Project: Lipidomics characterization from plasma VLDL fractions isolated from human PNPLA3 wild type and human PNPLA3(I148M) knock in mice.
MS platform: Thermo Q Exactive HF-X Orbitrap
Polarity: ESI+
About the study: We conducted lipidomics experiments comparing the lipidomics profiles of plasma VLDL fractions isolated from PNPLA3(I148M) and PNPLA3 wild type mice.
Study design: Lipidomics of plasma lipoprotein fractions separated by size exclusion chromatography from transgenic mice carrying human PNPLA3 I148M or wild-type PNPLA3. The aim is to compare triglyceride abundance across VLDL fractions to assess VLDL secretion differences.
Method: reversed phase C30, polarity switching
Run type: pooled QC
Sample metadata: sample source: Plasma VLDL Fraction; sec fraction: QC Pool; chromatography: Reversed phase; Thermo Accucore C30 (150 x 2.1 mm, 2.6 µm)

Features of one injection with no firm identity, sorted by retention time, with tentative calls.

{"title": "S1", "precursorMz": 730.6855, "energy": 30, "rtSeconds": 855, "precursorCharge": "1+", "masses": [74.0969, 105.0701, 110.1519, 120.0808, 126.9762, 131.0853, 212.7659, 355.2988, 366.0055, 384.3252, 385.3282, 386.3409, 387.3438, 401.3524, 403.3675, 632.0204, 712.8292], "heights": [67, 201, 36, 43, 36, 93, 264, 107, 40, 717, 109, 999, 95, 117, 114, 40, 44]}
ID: Fragments with one fitting formula: 131.0853 C10H11+, 105.0701 C8H9+, 74.0969 C4H12N+. No formula scored well. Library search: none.

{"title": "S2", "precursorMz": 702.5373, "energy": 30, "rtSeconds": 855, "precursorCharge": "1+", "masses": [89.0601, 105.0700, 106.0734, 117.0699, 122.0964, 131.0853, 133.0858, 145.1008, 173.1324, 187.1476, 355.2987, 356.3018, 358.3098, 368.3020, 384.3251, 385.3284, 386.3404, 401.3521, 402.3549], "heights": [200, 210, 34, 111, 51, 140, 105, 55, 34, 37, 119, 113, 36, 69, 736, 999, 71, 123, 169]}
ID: Fragments with one fitting formula: 145.1008 C11H13+, 133.0858 C6H13O3+, 131.0853 C10H11+, 122.0964 C8H12N+, 117.0699 C9H9+, 105.0700 C8H9+, 89.0601 C4H9O2+. Possible markers: 89.0601 (polyethylene glycol unit). No formula scored well. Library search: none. The spectrum may be mixed.

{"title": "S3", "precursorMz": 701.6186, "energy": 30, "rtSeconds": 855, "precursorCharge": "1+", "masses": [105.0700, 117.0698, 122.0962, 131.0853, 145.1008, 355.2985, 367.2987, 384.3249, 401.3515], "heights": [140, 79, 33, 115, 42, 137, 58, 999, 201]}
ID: Tentative composition C44H81N2O4+. Likely class: Fatty Acyls.
Ranked candidates for C44H80N2O4 [M+H]+: CCCCCCC(O)CCCCCCCCCCC(=O)NCc1cccc(CNC(=O)CCCCCCCCCCC(O)CCCCCC)c1, p=0.51 | none of these, p=0.49
Peak formulas, by exact mass: 145.1008 C11H13+ | 131.0853 C10H11+ | 117.0698 C9H9+ | 105.0700 C8H9+

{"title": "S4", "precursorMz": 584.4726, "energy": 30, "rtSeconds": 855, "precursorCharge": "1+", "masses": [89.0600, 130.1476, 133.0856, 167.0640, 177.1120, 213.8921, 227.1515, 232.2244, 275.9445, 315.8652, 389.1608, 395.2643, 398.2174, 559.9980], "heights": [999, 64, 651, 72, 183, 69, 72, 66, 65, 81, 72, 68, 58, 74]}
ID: Tentative composition C30H66NO9+. The call may need more than this one scan.
Ranked candidates for C30H62O9 [M+NH4]+: CCCCCCCCCCCCCCOCCOCCOCCOCCOCCOCCOCCOCCO, p=0.31 | none of these, p=0.69
Peak formulas, by exact mass: 177.1120 C8H17O4+ | 133.0856 C6H13O3+ | 89.0600 C4H9O2+

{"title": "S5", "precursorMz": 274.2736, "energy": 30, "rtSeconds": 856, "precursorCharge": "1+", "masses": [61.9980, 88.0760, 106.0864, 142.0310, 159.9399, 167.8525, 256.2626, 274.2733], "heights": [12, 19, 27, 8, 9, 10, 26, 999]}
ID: Tentatively Lauryldiethanolamine, CCCCCCCCCCCCN(CCO)CCO or a related isomer (C16H35NO2, [M+H]+).

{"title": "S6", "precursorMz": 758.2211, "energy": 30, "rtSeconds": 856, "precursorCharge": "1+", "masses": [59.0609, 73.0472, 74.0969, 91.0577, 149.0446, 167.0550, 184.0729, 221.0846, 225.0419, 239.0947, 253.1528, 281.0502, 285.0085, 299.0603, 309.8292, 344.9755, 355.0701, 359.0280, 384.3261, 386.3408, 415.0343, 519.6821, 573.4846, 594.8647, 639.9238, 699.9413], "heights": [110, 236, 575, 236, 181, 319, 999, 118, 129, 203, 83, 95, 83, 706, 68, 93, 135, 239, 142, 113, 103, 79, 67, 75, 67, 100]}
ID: Reads as siloxane background ion.

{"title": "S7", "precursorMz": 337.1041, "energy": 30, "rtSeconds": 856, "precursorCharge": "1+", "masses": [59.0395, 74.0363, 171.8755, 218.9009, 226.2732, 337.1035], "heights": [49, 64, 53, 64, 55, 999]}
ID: Tentative composition C18H18NaO5+. Another ion of the same compound would help confirm this.

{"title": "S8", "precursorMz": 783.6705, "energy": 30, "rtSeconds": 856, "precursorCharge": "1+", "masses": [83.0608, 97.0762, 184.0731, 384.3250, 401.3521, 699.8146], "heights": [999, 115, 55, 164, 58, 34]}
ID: Fragments with one fitting formula: 97.0762 C5H9N2+, 83.0608 C4H7N2+. No formula scored well. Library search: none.

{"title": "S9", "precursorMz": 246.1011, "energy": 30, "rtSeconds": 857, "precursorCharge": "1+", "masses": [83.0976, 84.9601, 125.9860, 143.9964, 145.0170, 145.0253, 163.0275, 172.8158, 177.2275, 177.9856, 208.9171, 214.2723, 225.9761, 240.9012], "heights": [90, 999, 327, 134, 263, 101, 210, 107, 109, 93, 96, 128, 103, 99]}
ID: Likely calcium adduct ion: CaC9H20NO4+.

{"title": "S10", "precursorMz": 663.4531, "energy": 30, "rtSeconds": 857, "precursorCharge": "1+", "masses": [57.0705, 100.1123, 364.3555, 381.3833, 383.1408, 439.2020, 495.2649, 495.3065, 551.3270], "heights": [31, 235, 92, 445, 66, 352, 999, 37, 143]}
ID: Tentative composition C42H64O4P+. This scan alone may not settle the call.

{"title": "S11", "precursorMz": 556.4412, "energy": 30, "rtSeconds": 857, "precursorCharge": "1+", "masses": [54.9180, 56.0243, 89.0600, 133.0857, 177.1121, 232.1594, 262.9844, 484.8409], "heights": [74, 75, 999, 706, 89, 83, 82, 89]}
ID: Tentatively Octaethylene glycol monododecyl ether, CCCCCCCCCCCCOCCOCCOCCOCCOCCOCCOCCOCCO or a related isomer (C28H58O9, [M+NH4]+). Likely class: Organooxygen compounds.
Ranked candidates for C28H58O9 [M+NH4]+: Octaethylene glycol monododecyl ether, CCCCCCCCCCCCOCCOCCOCCOCCOCCOCCOCCOCCO, p=0.44 | none of these, p=0.56
Peak formulas, by exact mass: 177.1121 C8H17O4+ | 133.0857 C6H13O3+ | 89.0600 C4H9O2+

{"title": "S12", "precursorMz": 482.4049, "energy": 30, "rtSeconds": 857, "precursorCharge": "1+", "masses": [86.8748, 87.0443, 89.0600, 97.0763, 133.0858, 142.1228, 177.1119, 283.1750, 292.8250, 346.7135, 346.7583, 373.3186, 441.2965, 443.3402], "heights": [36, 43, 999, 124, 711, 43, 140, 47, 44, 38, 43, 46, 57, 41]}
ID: C25H56NO7+; most likely C25H52O7 as [M+NH4]+. No structure assigned. Likely class: Organooxygen compounds.
Ranked candidates for C25H52O7 [M+NH4]+: CCCCCCCCCCCCCOCCOCCOCCOCCOCCOCCO, p=0.27 | CCCCCCCCCCCC(C)OCCOCCOCCOCCOCCOCCO (in silico), p=0.08 | none of these, p=0.65
Peak formulas, by exact mass: 283.1750 C12H27O7+ (loss of C13H29N) | 87.0443 C4H7O2+

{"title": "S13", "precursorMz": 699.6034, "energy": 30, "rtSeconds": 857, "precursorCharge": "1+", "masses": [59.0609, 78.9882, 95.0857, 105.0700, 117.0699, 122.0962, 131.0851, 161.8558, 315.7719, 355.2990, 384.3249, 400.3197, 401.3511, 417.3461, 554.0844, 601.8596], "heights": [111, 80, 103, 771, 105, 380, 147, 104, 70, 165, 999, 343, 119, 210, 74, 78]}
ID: Tentative composition C44H79N2O4+.
Ranked candidates for C44H78N2O4 [M+H]+: CCCCCCC(O)CC=CCCCCCCCC(=O)NCc1cccc(CNC(=O)CCCCCCCCCCC(O)CCCCCC)c1 (in silico), p=0.15 | none of these, p=0.85
Peak formulas, by exact mass: 355.2990 C25H39O+ | 131.0851 C10H11+ | 122.0962 C8H12N+ | 117.0699 C9H9+ | 105.0700 C8H9+ | 95.0857 C7H11+ | 59.0609 C2H7N2+

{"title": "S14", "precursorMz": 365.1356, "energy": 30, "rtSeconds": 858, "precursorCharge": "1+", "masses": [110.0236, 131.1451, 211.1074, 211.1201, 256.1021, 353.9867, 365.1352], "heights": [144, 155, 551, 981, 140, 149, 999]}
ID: Tentative composition C20H22NaO5+. Another ion of the same compound would help confirm this. Much of the strong signal is not assigned to this ion.

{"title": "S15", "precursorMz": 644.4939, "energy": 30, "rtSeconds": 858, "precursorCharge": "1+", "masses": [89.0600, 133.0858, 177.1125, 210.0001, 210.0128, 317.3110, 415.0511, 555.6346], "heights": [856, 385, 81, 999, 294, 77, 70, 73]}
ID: Tentative composition C32H70NO11+.

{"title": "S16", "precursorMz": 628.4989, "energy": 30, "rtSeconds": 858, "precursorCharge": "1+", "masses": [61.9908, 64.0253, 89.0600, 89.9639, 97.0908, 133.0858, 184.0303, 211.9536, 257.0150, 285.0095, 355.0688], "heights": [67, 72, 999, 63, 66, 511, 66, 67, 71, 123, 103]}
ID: C32H70NO10+; most likely C32H66O10 as [M+NH4]+. No structure assigned.
Ranked candidates for C32H66O10 [M+NH4]+: CCCCCCCCCCCCCCOCCOCCOCCOCCOCCOCCOCCOCCOCCO, p=0.39 | CCCCCCCCOCCOCCOCCOCCOCCOCCOCCOCCOCCOCCCCCC, p=0.06 | CCCCCCCOCCOCCOCCOCCOCCOCCOCCOCCOCCOCCCCCCC, p=0.05 | none of these, p=0.50
Peak formulas, by exact mass: 133.0858 C6H13O3+ | 89.0600 C4H9O2+

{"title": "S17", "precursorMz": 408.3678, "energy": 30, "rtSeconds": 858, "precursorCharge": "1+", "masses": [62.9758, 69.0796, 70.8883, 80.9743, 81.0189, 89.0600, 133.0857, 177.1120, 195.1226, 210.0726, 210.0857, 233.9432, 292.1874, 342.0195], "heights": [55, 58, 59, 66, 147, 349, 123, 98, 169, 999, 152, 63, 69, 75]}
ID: Tentative composition C22H50NO5+. The call may need more than this one scan. Much of the strong signal is not assigned to this ion.

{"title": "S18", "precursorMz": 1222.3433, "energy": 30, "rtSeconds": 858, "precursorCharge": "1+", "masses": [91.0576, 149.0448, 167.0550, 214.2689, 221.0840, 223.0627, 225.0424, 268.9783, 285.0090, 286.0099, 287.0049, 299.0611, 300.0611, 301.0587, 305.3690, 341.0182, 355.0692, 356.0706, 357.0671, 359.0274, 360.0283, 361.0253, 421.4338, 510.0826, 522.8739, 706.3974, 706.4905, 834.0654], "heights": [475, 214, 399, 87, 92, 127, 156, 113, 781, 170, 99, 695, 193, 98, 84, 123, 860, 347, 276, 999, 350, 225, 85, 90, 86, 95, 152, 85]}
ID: Reads as siloxane background ion.

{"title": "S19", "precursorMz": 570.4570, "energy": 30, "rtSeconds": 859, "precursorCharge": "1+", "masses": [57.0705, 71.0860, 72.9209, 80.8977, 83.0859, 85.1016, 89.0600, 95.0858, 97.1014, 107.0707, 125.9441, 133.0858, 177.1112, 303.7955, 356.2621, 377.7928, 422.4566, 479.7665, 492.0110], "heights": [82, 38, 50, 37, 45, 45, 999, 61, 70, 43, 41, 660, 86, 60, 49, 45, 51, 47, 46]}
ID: Tentatively CCCCCCCCCCCCCOCCOCCOCCOCCOCCOCCOCCOCCO or a related isomer (C29H60O9, [M+NH4]+). Likely class: Organooxygen compounds.
Ranked candidates for C29H60O9 [M+NH4]+: CCCCCCCCCCCCCOCCOCCOCCOCCOCCOCCOCCOCCO, p=0.32 | CC(C)CCCCCCCCCCOCCOCCOCCOCCOCCOCCOCCOCCO, p=0.05 | CCCCCCCCCCCC(C)OCCOCCOCCOCCOCCOCCOCCOCCO, p=0.04 | none of these, p=0.59
Peak formulas, by exact mass: 133.0858 C6H13O3+ | 107.0707 C4H11O3+ | 97.1014 C7H13+ | 95.0858 C7H11+ | 89.0600 C4H9O2+ | 85.1016 C6H13+ | 83.0859 C6H11+ | 57.0705 C4H9+
